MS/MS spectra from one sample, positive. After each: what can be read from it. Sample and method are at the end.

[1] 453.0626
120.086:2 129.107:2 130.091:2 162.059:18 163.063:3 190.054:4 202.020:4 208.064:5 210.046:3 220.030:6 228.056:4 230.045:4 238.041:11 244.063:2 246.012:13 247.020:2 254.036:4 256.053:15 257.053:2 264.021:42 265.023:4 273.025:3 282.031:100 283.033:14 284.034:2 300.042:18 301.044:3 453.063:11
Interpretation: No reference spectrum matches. Formula candidates: C18H17N2O10S+ (score 0.27, explains 100%). RT = 162 s

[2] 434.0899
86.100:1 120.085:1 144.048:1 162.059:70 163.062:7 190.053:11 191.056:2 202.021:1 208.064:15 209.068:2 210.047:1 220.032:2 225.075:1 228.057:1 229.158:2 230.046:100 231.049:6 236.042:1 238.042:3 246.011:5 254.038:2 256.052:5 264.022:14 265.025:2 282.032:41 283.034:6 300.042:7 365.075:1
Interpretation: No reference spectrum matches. Formula candidates: C15H20N3O10S+ (score 0.22, explains 96%). RT = 163 s

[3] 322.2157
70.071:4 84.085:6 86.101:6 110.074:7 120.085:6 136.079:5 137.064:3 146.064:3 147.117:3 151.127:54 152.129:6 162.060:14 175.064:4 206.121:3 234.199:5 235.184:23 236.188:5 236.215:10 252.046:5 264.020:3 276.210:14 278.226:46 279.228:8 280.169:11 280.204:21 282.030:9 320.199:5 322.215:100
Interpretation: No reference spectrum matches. Formula: undetermined. Losses from the precursor: C2H2O to 280.204, C3H6 to 280.169, CO2 to 278.226, CH2O2 to 276.210. RT = 167 s

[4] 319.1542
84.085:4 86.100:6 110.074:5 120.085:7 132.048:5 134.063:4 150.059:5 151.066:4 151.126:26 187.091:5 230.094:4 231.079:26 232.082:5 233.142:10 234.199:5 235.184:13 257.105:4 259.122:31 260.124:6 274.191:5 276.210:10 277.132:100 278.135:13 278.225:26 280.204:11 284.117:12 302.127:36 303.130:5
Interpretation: Tentative composition C14H19N6O3+. A better scan would help confirm this. (p = 0.72). RT = 170 s.
Fragment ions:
231.079: C12H11N2O3+ loss of C2H8N4
233.142: C12H17N4O+ loss of C2H2N2O2
257.105: C13H13N4O2+ loss of CH6N2O
259.122: C13H15N4O2+ loss of CH4N2O
277.132: C13H17N4O3+ loss of CH2N2
284.117: C14H14N5O2+ loss of H2O + NH3
302.127: C14H16N5O3+ loss of NH3

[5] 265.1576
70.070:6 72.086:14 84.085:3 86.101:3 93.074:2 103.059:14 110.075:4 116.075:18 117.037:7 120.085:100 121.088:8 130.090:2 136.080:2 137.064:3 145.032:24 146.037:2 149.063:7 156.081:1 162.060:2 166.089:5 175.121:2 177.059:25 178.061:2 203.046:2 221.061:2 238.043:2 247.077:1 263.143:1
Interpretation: Ion C14H21N2O3+, likely [M+H]+ of C14H20N2O3; structure open. Some main peaks are unassigned, so the spectrum may be mixed. RT = 171 s

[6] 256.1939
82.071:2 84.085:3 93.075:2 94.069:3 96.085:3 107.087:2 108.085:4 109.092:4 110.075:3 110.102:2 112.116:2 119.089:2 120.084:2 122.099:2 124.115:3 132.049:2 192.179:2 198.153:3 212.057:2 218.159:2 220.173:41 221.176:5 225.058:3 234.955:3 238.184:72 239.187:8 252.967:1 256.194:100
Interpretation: Tentative composition C14H26NO3+. A better scan would help confirm this. RT = 176 s

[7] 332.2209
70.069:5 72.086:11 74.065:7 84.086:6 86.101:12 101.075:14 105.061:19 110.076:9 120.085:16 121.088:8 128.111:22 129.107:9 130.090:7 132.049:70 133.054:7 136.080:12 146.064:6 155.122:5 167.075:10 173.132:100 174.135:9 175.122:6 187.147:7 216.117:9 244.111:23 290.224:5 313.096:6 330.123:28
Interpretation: Ion C15H30N3O5+, likely [M+H]+ of C15H29N3O5; structure open. Some main peaks are unassigned, so the spectrum may be mixed. RT = 177 s

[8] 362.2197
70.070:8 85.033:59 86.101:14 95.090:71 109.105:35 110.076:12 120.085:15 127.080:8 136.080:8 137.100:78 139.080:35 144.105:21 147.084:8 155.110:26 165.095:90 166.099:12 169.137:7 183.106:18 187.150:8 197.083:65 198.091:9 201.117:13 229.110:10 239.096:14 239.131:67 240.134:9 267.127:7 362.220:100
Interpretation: Tentative composition C17H32NO7+. Some main peaks are unassigned, so the spectrum may be mixed. RT = 179 s

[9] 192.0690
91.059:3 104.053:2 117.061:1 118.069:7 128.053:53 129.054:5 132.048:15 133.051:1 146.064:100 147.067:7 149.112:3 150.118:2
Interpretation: [M+H]+ of C7H13NO3S; best candidate, uncertain: N-acetyl-dl-methionine, CSCCC(NC(C)=O)C(=O)O. Class: Carboxylic acids and derivatives. (p = 0.52). RT = 181 s.
Fragment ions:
118.069: C5H12NS+ loss of C2H2O3
128.053: C6H10NS+ loss of CH2O2 + H2O
132.048: C5H10NOS+ loss of C2H4O2
146.064: C6H12NOS+ loss of CH2O2
Possible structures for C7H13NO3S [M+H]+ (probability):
N-acetyl-dl-methionine, CSCCC(NC(C)=O)C(=O)O (0.52)
CC(=O)CNC(CCS)C(=O)O (0.05)
none of these (0.43)

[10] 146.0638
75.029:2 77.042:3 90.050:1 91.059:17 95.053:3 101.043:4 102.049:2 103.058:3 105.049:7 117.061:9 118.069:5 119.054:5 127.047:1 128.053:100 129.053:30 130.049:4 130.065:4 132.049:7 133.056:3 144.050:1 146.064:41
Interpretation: Ion C6H12NOS+, likely [M+H]+ of C6H11NOS; structure open. A better scan would help confirm this. (p = 0.72). RT = 182 s.
Fragment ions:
91.059: C4H11S+ loss of C2HNO
118.069: C5H12NS+ loss of CO
119.054: C5H11OS+ loss of HCN
128.053: C6H10NS+ loss of H2O
132.049: C5H10NOS+ loss of CH2
146.064: C6H12NOS+ precursor

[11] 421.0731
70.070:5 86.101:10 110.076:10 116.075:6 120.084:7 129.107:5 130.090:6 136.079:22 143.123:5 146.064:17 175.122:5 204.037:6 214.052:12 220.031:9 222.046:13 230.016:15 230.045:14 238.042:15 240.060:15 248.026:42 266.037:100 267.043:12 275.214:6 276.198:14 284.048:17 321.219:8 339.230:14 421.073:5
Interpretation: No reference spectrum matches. Formula candidates: C18H17N2O8S+ (score 0.09, explains 76%). RT = 186 s

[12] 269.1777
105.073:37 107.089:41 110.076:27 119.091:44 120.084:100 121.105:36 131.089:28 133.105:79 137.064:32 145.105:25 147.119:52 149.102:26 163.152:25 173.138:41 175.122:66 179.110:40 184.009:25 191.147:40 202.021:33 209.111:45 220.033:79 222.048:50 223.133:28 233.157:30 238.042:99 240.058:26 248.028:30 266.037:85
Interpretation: Tentative composition C15H25O4+. A better scan would help confirm this. Some main peaks are unassigned, so the spectrum may be mixed. RT = 186 s

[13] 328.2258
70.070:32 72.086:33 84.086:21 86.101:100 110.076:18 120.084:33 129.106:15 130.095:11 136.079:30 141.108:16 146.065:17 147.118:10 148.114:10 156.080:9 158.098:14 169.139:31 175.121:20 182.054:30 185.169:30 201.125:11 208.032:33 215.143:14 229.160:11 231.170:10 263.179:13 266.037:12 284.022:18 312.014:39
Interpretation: Tentative composition C16H30N3O4+. A better scan would help confirm this. Some main peaks are unassigned, so the spectrum may be mixed. RT = 190 s

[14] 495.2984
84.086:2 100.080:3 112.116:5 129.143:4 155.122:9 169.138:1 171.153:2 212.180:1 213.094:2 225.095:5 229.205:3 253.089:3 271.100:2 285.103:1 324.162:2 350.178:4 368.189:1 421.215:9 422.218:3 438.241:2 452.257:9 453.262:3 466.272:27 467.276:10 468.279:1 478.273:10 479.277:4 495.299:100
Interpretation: Ion C28H39N4O4+, likely [M+H]+ of C28H38N4O4; structure open. Class: Macrolactams. (p = 0.77). RT = 191 s.
Fragment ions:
253.089: C16H13O3+
324.162: C20H22NO3+ loss of C8H17N3O
350.178: C22H24NO3+ loss of C6H15N3O
368.189: C22H26NO4+ loss of C6H13N3
421.215: C25H29N2O4+ loss of C3H10N2
438.241: C25H32N3O4+ loss of C3H7N
452.257: C26H34N3O4+ loss of C2H5N
466.272: C27H36N3O4+ loss of CH3N
478.273: C28H36N3O4+ loss of NH3
495.299: C28H39N4O4+ precursor
Possible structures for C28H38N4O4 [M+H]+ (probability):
O=C1CC2NCCCNCCCCN(CCCN1)C(=O)CCc1ccc(O)c(c1)Oc1ccc2cc1 (in silico) (0.17)
none of these (0.83)

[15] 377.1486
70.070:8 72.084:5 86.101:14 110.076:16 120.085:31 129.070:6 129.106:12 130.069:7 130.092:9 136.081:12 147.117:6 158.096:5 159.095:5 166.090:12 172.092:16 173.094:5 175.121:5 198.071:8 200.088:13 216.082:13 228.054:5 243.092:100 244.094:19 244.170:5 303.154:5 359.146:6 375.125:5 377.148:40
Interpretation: [M+H]+ of C17H20N4O6; best candidate, uncertain: Riboflavin, Cc1cc2nc3c(=O)[nH]c(=O)nc-3n(CC(O)C(O)C(O)CO)c2cc1C. RT = 191 s

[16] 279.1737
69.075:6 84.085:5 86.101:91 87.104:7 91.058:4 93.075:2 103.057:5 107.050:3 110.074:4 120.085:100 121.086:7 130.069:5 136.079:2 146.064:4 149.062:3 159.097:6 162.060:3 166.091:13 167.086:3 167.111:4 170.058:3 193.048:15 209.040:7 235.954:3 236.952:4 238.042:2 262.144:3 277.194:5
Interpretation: Tentative composition C15H23N2O3+. A better scan would help confirm this. Some main peaks are unassigned, so the spectrum may be mixed. RT = 193 s

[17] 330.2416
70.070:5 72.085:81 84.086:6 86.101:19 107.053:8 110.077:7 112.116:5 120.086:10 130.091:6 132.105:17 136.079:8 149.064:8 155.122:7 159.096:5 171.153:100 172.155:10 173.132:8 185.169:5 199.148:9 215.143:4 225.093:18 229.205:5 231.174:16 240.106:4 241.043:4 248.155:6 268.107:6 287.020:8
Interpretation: Tentative composition C16H32N3O4+. A better scan would help confirm this. Some main peaks are unassigned, so the spectrum may be mixed. RT = 194 s

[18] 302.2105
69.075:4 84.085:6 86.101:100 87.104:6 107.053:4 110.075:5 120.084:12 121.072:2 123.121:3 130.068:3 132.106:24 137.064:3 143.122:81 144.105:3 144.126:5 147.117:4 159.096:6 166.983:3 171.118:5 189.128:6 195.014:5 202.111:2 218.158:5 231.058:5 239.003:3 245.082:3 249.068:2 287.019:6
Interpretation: Tentative composition C14H28N3O4+. Some main peaks are unassigned, so the spectrum may be mixed. RT = 199 s

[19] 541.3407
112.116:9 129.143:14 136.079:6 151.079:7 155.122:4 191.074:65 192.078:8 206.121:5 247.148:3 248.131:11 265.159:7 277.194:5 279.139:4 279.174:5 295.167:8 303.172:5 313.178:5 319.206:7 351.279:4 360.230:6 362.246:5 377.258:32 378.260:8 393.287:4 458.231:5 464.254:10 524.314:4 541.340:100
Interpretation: Ion C30H45N4O5+, likely [M+H]+ of C30H44N4O5; structure open. (p = 0.85). RT = 199 s.
Fragment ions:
191.074: C14H9N+•
247.148: C19H19+
248.131: C14H18NO3+
277.194: C16H25N2O2+
279.139: C19H19O2+
295.167: C15H23N2O4+
303.172: C17H23N2O3+
313.178: C15H25N2O5+
351.279: C19H35N4O2+ loss of C11H10O3
360.230: C20H30N3O3+ loss of C10H15NO2
362.246: C20H32N3O3+ loss of C10H13NO2
377.258: C20H33N4O3+ loss of C10H12O2
393.287: C21H37N4O3+ loss of C9H8O2
464.254: C27H34N3O4+ loss of C3H11NO
524.314: C30H42N3O5+ loss of NH3
541.340: C30H45N4O5+ precursor

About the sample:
Source: Mus musculus
Mass spectrometer: impact
Health: Chagas disease (infected)
Method: LC-MS C18 positive ESI, maXis Impact
Material: feces
Extract: 50% methanol
Infection phase: post
Time: day 10 post-infection
Treatment: Trypanosoma cruzi infection (CL+Luc)
Latitude and longitude as deposited: 32.84 N, 117.26 W
